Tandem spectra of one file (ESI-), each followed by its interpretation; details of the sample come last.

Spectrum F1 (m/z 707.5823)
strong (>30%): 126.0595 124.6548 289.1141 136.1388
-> Best ion formula, uncertain: C43H79O7-. This scan alone may not settle the call. Some main peaks are unassigned, so the spectrum may be mixed. tR 18.1 min. CE 30.

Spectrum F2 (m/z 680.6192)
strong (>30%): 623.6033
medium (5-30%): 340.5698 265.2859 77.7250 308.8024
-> The ion is C42H82NO5-. This scan alone may not settle the call. tR 18.1 min. CE 30.

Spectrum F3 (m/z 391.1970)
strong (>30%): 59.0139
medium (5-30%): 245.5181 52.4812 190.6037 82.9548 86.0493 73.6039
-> The ion is C18H31O9-. This scan alone may not settle the call. The spectrum may be mixed. tR 18.1 min. CE 30.
Peak assignments: 59.0139 C2H3O2-

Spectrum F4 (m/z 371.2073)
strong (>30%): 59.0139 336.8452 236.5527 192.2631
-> Best ion formula, uncertain: C19H31O7-. This scan alone may not settle the call. Some main peaks are unassigned, so the spectrum may be mixed. The spectrum may be mixed. tR 18.1 min. CE 30.

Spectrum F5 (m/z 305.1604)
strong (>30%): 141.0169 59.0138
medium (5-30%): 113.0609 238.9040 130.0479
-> Best ion formula, uncertain: C14H25O7-. This scan alone may not settle the call. Some main peaks are unassigned, so the spectrum may be mixed. The spectrum may be mixed. tR 18.1 min. CE 30.

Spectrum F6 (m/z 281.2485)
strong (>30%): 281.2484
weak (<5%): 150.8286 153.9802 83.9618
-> Best ion formula, uncertain: C18H33O2-. This scan alone may not settle the call. tR 18.1 min. CE 30.

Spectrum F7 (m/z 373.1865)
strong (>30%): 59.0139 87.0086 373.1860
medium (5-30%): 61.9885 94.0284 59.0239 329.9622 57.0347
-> The ion is C18H29O8-. This scan alone may not settle the call. tR 18.1 min. CE 30.
Peak assignments: 57.0347 C3H5O- | 59.0139 C2H3O2- | 87.0086 C3H3O3- | 373.1860 C18H29O8- (precursor)

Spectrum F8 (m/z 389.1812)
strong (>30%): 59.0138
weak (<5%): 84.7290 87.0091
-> Best ion formula, uncertain: C18H29O9-. The spectrum may be mixed. tR 18.1 min. CE 30.
Peak assignments: 59.0138 C2H3O2-

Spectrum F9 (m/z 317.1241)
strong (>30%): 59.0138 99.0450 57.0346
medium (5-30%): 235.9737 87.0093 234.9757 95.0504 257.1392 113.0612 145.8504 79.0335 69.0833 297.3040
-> The ion is C14H21O8-. This scan alone may not settle the call. The spectrum may be mixed. tR 18.1 min. CE 30.
Peak assignments: 57.0346 C3H5O- | 59.0138 C2H3O2- | 87.0093 C3H3O3- | 95.0504 C6H7O- | 99.0450 C5H7O2- | 113.0612 C6H9O2-

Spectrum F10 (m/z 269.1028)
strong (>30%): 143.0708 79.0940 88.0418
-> Best ion formula, uncertain: C13H17O6-. The spectrum may be mixed. tR 18.1 min. CE 30.

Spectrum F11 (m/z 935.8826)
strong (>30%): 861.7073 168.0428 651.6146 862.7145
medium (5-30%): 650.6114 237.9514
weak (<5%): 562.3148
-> Best ion formula, uncertain: C59H116NO6-. The selected precursor is its M+1 isotope peak. The spectrum may be mixed. tR 18.1 min. CE 30.

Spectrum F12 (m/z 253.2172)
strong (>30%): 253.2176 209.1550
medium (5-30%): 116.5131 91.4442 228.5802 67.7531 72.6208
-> The ion is C16H29O2-. This scan alone may not settle the call. tR 18.1 min. CE 30.
Peak assignments: 209.1550 C13H21O2- (loss of C3H8) | 253.2176 C16H29O2- (precursor)

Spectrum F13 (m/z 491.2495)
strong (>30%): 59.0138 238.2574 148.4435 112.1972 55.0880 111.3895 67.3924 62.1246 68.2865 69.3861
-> Best ion formula, uncertain: C23H39O11-. Another ion of the same compound would help confirm this. Some main peaks are unassigned, so the spectrum may be mixed. tR 18.1 min. CE 30.

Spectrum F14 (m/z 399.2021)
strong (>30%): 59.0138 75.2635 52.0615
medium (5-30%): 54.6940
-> Best ion formula, uncertain: C20H31O8-. This scan alone may not settle the call. The spectrum may be mixed. tR 18.1 min. CE 30.
Peak assignments: 59.0138 C2H3O2-

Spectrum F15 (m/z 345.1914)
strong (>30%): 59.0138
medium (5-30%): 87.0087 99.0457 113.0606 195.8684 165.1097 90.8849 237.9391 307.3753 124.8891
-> The ion is C17H29O7-. This scan alone may not settle the call. The spectrum may be mixed. tR 18.1 min. CE 30.
Peak assignments: 59.0138 C2H3O2- | 87.0087 C3H3O3- | 99.0457 C5H7O2- | 113.0606 C6H9O2-

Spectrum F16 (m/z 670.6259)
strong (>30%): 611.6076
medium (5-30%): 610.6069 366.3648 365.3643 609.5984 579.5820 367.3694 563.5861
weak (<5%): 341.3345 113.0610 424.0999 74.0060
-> Likely inorganic or metal-containing ion. tR 18.1 min. CE 30.

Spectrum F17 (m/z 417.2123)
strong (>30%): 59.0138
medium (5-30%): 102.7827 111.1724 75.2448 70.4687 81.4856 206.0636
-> The ion is C20H33O9-. This scan alone may not settle the call. The spectrum may be mixed. tR 18.2 min. CE 30.
Peak assignments: 59.0138 C2H3O2-

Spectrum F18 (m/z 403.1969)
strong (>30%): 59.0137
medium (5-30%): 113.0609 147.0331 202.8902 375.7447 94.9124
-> Best ion formula, uncertain: C19H31O9-. This scan alone may not settle the call. The spectrum may be mixed. tR 18.2 min. CE 30.
Peak assignments: 59.0137 C2H3O2- | 113.0609 C6H9O2-

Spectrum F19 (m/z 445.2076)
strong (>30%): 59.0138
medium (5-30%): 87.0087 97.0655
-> Best ion formula, uncertain: C21H33O10-. This scan alone may not settle the call. The spectrum may be mixed. tR 18.2 min. CE 30.
Peak assignments: 59.0138 C2H3O2- | 87.0087 C3H3O3- | 97.0655 C6H9O-

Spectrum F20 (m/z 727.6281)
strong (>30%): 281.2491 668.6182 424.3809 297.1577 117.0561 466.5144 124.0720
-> Best ion formula, uncertain: C43H84NO7-. The selected precursor is its M+1 isotope peak. tR 18.2 min. CE 30.

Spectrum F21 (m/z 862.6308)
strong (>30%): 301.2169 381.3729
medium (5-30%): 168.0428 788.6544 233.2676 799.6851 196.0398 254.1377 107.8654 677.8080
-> Best ion formula, uncertain: C50H89NO8P-. tR 18.2 min. CE 30.
Peak assignments: 168.0428 C4H11NO4P- | 301.2169 C20H29O2- | 381.3729 C25H49O2-

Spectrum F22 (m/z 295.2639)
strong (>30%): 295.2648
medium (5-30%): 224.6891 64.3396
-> Best ion formula, uncertain: C19H35O2-. Possibly formed in the source. tR 18.2 min. CE 30.

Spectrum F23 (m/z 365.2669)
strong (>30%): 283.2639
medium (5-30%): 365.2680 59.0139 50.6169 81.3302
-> Best ion formula, uncertain: C20H38NaO4-. Another ion of the same compound would help confirm this. tR 18.2 min. CE 30.
Peak assignments: 59.0139 C2H3O2- | 283.2639 C18H35O2- (loss of C2H3NaO2) | 365.2680 C20H38NaO4- (precursor)

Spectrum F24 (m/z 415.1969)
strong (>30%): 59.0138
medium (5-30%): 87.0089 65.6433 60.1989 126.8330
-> Best ion formula, uncertain: C20H31O9-. The spectrum may be mixed. tR 18.2 min. CE 30.
Peak assignments: 59.0138 C2H3O2- | 87.0089 C3H3O3-

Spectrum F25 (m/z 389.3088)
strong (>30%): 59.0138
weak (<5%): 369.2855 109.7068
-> Best ion formula, uncertain: C22H45O3S-. This scan alone may not settle the call. tR 18.2 min. CE 30.
Peak assignments: 59.0138 C2H3O2-

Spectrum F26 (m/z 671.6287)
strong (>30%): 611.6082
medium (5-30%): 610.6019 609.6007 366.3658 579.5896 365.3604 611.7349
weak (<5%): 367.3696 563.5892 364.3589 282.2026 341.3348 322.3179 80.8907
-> Likely inorganic or metal-containing ion. The spectrum may be mixed. tR 18.2 min. CE 30.

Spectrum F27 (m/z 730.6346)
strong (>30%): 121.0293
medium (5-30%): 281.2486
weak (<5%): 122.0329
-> A weak lead: Cer 41:0;O4, C41H83NO5, [M+CH3COO]-. The selected precursor is its M+2 isotope peak. tR 18.2 min. CE 30.

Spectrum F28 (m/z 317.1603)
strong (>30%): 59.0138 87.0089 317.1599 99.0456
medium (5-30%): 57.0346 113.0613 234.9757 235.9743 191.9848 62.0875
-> Best ion formula, uncertain: C15H25O7-. tR 18.2 min. CE 30.
Peak assignments: 57.0346 C3H5O- | 59.0138 C2H3O2- | 87.0089 C3H3O3- | 99.0456 C5H7O2- | 113.0613 C6H9O2- | 317.1599 C15H25O7- (precursor)

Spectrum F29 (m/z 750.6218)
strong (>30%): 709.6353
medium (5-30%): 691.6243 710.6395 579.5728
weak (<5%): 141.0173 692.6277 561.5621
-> Best ion formula, uncertain: C43H85NNaO7-. Another ion of the same compound would help confirm this. Some main peaks are unassigned, so the spectrum may be mixed. tR 18.2 min. CE 30.

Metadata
Organism or sample type: Caenorhabditis elegans
Acquired on: Thermo Orbitrap ID-X Tribrid
Preparation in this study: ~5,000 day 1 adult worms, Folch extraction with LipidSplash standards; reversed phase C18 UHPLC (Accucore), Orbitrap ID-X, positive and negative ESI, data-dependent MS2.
Genotype: wild type
Time: day 1 adult
Medium: NGM plates with OP50, 51 mM NaCl
Method: negative mode lipidomics, C18
Material: whole worms (day 1 adults)
Data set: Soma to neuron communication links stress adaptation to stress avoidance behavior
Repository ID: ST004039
